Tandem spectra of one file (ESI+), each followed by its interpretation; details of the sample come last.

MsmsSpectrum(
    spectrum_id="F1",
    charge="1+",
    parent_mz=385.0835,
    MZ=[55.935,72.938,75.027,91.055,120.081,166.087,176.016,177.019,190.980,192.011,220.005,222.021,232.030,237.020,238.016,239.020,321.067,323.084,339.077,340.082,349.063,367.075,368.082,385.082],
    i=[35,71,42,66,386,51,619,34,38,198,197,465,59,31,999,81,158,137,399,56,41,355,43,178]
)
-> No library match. Tentative formulas, best first: C16H15F2N2O7+, score 0.24. Precursor loses H2O to 367.075. Small ions: 120.081 C8H10N+, 91.055 C7H7+. Often a marker: 120.081 (phenylalanine immonium); isomers are possible. It comes off at 4.0 min. CE 30.

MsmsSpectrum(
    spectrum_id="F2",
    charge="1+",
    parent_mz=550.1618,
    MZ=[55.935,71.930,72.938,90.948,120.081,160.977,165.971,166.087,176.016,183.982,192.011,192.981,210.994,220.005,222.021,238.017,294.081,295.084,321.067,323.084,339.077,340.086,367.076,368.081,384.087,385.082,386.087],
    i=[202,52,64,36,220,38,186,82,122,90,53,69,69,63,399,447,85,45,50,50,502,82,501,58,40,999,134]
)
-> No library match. Formula: undetermined. Small ions: 166.087 C9H12NO2+, 120.081 C8H10N+. Often a marker: 120.081 (phenylalanine immonium); isomers are possible. It comes off at 4.0 min. CE 30.

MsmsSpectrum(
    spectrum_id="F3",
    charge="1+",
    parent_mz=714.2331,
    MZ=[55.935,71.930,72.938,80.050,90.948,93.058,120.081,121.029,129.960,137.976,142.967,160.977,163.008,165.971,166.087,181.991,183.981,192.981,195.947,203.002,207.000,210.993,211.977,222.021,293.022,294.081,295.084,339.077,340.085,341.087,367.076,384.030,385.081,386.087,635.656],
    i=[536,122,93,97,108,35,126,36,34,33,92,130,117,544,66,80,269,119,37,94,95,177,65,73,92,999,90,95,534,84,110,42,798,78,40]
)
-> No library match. Formula: undetermined. Small ions: 166.087 C9H12NO2+, 120.081 C8H10N+, 80.050 C5H6N+. It comes off at 4.0 min. CE 30.

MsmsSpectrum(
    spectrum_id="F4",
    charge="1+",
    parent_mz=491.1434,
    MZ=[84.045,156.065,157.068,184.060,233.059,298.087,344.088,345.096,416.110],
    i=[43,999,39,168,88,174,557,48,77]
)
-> Best ion formula, uncertain: C18H27N4O10S+. Estimated probability 0.50. It comes off at 4.0 min. CE 30.

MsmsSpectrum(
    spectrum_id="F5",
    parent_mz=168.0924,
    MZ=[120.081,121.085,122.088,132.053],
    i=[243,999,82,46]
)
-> Best ion formula, uncertain: C9H12NO2+. What was isolated is the M+2 isotope of that ion. It comes off at 4.0 min. CE 30.

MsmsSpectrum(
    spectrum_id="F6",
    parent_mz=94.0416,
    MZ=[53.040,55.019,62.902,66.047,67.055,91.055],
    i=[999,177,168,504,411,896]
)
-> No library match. Formula: undetermined. Precursor loses CO to 66.047. It comes off at 4.0 min. CE 30.

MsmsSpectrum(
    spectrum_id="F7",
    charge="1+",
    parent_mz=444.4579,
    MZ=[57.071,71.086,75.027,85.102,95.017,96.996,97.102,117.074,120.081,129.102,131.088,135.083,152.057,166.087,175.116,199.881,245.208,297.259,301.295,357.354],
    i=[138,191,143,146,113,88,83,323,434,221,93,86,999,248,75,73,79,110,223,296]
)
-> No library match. Formula: undetermined. Small ions: 166.087 C9H12NO2+, 129.102 C6H13N2O+, 120.081 C8H10N+. Often a marker: 120.081 (phenylalanine immonium); isomers are possible. It comes off at 4.0 min. CE 30.

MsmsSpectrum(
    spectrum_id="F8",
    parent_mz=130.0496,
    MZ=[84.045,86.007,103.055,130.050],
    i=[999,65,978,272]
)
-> C5H8NO3+; most likely C5H7NO3 as [M+H]+. No structure assigned. Estimated probability 0.86. It comes off at 4.0 min. CE 30.
Ranked candidates for C5H7NO3 [M+H]+: Pyroglutamic acid, O=C1CCC(C(=O)O)N1: 31%; 4-Oxoproline, O=C1CNC(C(=O)O)C1: 9%; 1-formylazetidine-2-carboxylic acid, O=CN1CCC1C(=O)O: 4%; none of these: 56%

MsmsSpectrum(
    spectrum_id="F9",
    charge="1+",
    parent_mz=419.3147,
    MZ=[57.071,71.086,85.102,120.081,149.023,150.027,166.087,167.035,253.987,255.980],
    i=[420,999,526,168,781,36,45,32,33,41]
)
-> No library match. Formula: undetermined. Small ions: 120.081 C8H10N+, 85.102 C6H13+, 71.086 C5H11+. Often a marker: 120.081 (phenylalanine immonium); isomers are possible. It comes off at 4.0 min. CE 30.

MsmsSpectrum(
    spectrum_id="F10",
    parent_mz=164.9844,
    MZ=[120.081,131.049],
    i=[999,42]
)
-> Reads as inorganic or metal-containing ion. Estimated probability 0.80. It comes off at 4.0 min. CE 30.

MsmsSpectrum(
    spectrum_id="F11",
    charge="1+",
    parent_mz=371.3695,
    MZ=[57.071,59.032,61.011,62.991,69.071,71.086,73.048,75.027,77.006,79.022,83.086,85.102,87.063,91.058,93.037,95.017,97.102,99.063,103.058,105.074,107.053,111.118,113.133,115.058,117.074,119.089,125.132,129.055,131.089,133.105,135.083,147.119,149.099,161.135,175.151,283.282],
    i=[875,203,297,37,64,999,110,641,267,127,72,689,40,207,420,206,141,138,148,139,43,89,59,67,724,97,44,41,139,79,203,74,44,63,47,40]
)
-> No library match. Formula: undetermined. Small ions: 97.102 C7H13+, 85.102 C6H13+, 71.086 C5H11+. It comes off at 4.0 min. CE 30.

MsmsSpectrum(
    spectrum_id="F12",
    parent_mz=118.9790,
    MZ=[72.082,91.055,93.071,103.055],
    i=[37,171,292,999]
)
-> Reads as inorganic or metal-containing ion. This scan alone may not settle the call. Estimated probability 0.78. It comes off at 4.0 min. CE 30.

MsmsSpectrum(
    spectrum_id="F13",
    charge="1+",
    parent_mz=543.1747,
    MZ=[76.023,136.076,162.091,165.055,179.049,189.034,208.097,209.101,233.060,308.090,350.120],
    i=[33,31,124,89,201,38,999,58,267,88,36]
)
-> C22H31N4O10S+; most likely C22H30N4O10S as [M+H]+. No structure assigned. Likely class: Carboxylic acids and derivatives. Estimated probability 0.87. It comes off at 4.0 min. CE 30.
Ranked candidates for C22H30N4O10S [M+H]+: CC(NC(Cc1ccc(O)cc1)C(=O)O)C(=O)NC(CCC(=O)NC(CS)C(=O)NCC(=O)O)C(=O)O (in silico): 16%; none of these: 84%

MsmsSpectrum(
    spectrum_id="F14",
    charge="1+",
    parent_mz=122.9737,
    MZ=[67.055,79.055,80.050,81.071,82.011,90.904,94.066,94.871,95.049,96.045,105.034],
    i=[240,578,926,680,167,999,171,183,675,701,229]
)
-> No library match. Formula: undetermined. It comes off at 4.1 min. CE 30.

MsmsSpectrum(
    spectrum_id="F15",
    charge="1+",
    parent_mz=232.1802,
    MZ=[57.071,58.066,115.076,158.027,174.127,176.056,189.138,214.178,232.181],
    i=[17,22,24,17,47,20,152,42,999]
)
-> Best ion formula, uncertain: C14H22N3+. This scan alone may not settle the call. It comes off at 4.1 min. CE 30.

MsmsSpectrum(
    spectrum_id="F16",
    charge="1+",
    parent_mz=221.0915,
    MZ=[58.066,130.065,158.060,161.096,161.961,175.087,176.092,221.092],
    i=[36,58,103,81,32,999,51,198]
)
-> [M+H]+ of C11H12N2O3; best candidate, uncertain: Oxindolylalanine, NC(CC1C(=O)Nc2ccccc21)C(=O)O. Estimated probability 0.69. It comes off at 4.1 min. CE 30.
Ranked candidates for C11H12N2O3 [M+H]+: Oxindolylalanine, NC(CC1C(=O)Nc2ccccc21)C(=O)O: 69%; none of these: 31%

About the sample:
Sample origin: Homo sapiens
Mass spectrometer: Agilent 6545 QTOF
Preparation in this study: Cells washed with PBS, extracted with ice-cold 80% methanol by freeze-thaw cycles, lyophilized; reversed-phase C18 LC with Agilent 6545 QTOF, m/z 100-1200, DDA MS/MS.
Run details: material: breast cancer cells; genotype: control (empty vector); extract: 80% methanol; strain: MDA-MB-231; chromatography: Reversed phase; Agilent InfityLab Poroshell 120 SB-C18 (100 x 2.1mm, 2.7um)
Study: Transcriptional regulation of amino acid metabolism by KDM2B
